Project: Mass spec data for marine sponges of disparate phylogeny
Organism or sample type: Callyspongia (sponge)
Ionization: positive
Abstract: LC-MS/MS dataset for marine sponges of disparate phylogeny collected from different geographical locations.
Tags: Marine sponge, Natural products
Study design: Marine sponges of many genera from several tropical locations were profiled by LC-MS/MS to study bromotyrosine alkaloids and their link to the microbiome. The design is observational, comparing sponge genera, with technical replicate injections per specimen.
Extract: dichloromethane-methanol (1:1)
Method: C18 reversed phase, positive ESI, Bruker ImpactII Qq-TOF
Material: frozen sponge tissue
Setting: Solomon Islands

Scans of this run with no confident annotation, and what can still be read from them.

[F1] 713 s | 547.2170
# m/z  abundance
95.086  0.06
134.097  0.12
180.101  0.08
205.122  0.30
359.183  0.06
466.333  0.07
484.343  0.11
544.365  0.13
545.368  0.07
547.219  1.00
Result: Low-mass fragments fit 134.097 C9H12N+, 95.086 C7H11+.

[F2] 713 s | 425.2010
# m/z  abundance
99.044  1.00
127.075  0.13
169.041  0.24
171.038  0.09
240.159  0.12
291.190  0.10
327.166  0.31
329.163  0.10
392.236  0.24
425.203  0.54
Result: Low-mass fragments fit 99.044 C5H7O2+.

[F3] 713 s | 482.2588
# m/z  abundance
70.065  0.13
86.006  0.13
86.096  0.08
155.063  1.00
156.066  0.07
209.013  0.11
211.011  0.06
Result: Low-mass fragments fit 86.096 C5H12N+, 70.065 C4H8N+.
